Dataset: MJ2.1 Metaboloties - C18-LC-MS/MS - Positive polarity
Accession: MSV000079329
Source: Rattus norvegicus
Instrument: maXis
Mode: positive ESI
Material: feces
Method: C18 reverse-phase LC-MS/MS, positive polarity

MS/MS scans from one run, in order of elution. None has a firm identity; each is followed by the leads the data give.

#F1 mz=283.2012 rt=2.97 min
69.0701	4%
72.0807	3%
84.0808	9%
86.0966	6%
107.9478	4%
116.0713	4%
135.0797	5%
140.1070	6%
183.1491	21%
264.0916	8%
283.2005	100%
Ion formula probably C15H27N2O3+.
Peak assignments: 283.2005 C15H27N2O3+ (precursor); 183.1491 C10H19N2O+; 140.1070 C8H14NO+; 135.0797 C9H11O+; 116.0713 C5H10NO2+; 86.0966 C5H12N+; 84.0808 C5H10N+; 72.0807 C4H10N+; 69.0701 C5H9+

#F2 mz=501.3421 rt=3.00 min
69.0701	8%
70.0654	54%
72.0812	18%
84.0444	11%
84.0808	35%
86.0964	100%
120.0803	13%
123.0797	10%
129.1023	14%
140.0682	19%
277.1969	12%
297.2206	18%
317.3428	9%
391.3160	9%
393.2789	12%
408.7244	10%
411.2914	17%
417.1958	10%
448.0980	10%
Ion formula probably C28H45N4O4+.
Chance of each structure for C28H46N4O5 [M+H-H2O]+: COC(=O)C(Cc1ccccc1)NC(=O)C(CC(C)C)NC(=O)C(CC(C)C)NC(=O)C(N)CC(C)C 0.11; not listed 0.89
Peak assignments: 297.2206 C21H29O+; 129.1023 C6H13N2O+; 123.0797 C8H11O+; 120.0803 C8H10N+; 86.0964 C5H12N+; 84.0808 C5H10N+; 84.0444 C4H6NO+; 72.0812 C4H10N+; 70.0654 C4H8N+; 69.0701 C5H9+

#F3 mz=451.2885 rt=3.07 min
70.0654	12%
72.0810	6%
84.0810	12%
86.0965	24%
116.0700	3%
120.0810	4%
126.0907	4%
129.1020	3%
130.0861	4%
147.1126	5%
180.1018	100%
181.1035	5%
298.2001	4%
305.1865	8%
Low-mass fragments fit 147.1126 C6H15N2O2+, 86.0965 C5H12N+, 84.0810 C5H10N+, 72.0810 C4H10N+, 70.0654 C4H8N+. No formula scored well. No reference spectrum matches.
